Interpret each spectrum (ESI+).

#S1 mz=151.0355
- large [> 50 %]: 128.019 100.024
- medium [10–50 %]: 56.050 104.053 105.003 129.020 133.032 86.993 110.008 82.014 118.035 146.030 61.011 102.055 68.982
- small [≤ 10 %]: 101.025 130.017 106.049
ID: Reads as magnesium adduct ion (MgC5H7N2O2+). This scan alone may not settle the call. RT 20 s.

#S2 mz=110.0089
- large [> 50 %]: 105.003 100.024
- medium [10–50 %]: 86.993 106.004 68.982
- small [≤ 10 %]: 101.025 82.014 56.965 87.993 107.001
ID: Reads as magnesium adduct ion (MgC3H4NO2+). RT 19 s.

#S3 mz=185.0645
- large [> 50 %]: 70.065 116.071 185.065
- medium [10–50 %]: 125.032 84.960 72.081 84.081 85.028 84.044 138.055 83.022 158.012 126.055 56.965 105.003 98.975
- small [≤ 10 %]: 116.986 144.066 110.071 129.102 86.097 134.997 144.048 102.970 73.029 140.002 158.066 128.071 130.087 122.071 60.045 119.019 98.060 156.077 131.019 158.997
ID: Low-mass fragments fit 116.071 C5H10NO2+, 85.028 C4H5O2+, 73.029 C3H5O2+. Formula: undetermined. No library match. RT 22 s.

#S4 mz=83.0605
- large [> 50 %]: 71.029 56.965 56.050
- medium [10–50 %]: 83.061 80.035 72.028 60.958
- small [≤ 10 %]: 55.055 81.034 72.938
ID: Ion formula C4H7N2+; adduct and structure open. This scan alone may not settle the call. Some main peaks are unassigned, so the spectrum may be mixed. RT 14 s.

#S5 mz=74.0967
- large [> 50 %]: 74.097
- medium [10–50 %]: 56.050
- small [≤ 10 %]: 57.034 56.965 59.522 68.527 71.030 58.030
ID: Ion formula probably C4H12N+. RT 15 s.

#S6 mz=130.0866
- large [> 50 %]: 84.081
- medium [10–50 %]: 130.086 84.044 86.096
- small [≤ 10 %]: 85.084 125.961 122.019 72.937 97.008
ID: Ion formula C6H12NO2+; adduct and structure open. This scan alone may not settle the call. RT 17 s.
Annotated peaks: 130.086 = C6H12NO2+ precursor | 86.096 = C5H12N+ (CO2 lost) | 84.081 = C5H10N+ (CH2O2 lost) | 84.044 = C4H6NO+ (C2H6O lost)

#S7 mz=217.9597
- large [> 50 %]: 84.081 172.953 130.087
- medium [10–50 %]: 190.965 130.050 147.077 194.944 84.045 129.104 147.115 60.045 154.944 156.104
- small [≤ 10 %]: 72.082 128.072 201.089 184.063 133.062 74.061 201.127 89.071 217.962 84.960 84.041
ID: Reads as inorganic or metal-containing ion. This scan alone may not settle the call. RT 17 s.

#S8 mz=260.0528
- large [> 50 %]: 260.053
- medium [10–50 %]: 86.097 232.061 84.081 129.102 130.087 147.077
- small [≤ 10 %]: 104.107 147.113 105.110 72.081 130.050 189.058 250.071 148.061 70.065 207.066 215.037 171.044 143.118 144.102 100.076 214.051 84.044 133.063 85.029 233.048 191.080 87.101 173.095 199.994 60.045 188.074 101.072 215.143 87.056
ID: Ion formula probably C8H15KNO6+. This ion alone may not settle the call. RT 19 s.
Annotated peaks: 260.053 = C8H15KNO6+ precursor | 148.061 = C5H10NO4+ (C3H5KO2 lost) | 130.087 = C6H12NO2+ (C2H3KO4 lost) | 130.050 = C5H8NO3+ (C3H7KO3 lost) | 104.107 = C5H14NO+ (C3HKO5 lost) | 100.076 = C5H10NO+ (C3H5KO5 lost) | 86.097 = C5H12N+ (C3H3KO6 lost) | 85.029 = C4H5O2+ (C4H10KNO4 lost) | 84.081 = C5H10N+ (C3H5KO6 lost) | 84.044 = C4H6NO+ (C4H9KO5 lost) | 72.081 = C4H10N+ (C4H5KO6 lost) | 70.065 = C4H8N+ (C4H7KO6 lost) | 60.045 = C2H6NO+

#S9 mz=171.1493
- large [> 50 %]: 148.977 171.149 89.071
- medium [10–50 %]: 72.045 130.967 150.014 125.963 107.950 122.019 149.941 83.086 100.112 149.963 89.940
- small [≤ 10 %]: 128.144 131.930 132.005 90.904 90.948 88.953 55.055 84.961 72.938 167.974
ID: Ion formula probably C9H19N2O+. Some main peaks are unassigned, so the spectrum may be mixed. RT 13 s.

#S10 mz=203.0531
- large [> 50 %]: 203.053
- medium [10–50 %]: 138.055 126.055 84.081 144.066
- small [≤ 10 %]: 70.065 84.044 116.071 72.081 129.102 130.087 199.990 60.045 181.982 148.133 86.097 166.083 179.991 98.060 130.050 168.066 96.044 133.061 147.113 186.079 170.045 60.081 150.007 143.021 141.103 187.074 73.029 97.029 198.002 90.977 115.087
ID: Low-mass fragments fit 130.050 C5H8NO3+, 84.044 C4H6NO+, 73.029 C3H5O2+, 60.045 C2H6NO+. Possible markers: 84.044 (glutamate or glutamine fragment). Formula: undetermined. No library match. RT 18 s.

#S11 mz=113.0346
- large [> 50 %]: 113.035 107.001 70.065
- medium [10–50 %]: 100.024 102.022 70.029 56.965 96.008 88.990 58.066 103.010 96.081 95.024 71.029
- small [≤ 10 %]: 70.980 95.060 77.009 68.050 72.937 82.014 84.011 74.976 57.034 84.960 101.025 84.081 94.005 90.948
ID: Likely formula C4H4N2O2 ([M+H]+, ion C4H5N2O2+). Some main peaks are unassigned, so the spectrum may be mixed. RT 23 s.

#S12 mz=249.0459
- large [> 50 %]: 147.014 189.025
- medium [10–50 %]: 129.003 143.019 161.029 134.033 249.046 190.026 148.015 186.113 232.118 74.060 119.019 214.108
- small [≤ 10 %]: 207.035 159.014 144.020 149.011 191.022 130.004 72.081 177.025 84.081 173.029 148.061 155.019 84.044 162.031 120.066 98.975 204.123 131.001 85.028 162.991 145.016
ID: Losses from the precursor: C2H4O2 to 189.025. Formula candidates: C6H9N4O7+ (score 0.13, explains 66%). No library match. RT 20 s.

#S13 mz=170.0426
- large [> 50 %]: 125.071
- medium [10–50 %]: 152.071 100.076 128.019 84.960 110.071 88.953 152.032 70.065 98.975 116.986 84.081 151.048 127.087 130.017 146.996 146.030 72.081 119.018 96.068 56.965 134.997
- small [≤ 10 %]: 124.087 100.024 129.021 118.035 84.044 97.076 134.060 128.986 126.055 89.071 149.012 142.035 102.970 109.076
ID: Ion formula probably C5H9NNaO4+. Some main peaks are unassigned, so the spectrum may be mixed. RT 20 s.

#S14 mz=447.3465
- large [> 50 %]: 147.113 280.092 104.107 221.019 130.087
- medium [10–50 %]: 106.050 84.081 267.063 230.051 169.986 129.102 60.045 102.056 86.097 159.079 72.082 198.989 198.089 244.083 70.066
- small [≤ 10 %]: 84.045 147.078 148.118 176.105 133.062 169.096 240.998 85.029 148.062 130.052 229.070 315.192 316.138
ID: Low-mass fragments fit 106.050 C3H8NO3+, 104.107 C5H14NO+, 102.056 C4H8NO2+, 86.097 C5H12N+, 85.029 C4H5O2+, 84.081 C5H10N+, 84.045 C4H6NO+, 72.082 C4H10N+, 70.066 C4H8N+, 60.045 C2H6NO+. Possible markers: 104.107 (choline), 84.081 (lysine or pipecolate immonium). Formula: undetermined. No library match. RT 18 s.

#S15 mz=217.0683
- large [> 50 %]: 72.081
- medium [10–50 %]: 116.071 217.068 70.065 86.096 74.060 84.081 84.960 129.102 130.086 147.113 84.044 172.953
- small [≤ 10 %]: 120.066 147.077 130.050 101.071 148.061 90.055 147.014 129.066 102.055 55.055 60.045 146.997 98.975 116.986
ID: Low-mass fragments fit 101.071 C4H9N2O+, 84.044 C4H6NO+, 74.060 C3H8NO+, 70.065 C4H8N+. Possible markers: 70.065 (proline immonium). Formula: undetermined. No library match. RT 23 s.

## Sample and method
Sample origin: Mus musculus
Mass spectrometer: Q-Exactive
Study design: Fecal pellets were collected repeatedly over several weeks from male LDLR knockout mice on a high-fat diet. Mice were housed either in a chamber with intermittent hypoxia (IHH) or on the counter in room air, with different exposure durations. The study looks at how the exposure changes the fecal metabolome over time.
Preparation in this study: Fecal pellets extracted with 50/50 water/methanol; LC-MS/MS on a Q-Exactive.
Run details: setting: On counter; treatment: room air control; material: feces; cage: 8; genotype: LDLR knockout; latitude and longitude as deposited: 32.84 N, 117.26 W; extract: 50/50 water/methanol; time: collection 4; medium: high-fat diet; dose: 6 weeks
Dataset: Mouse Fecal Metabolites
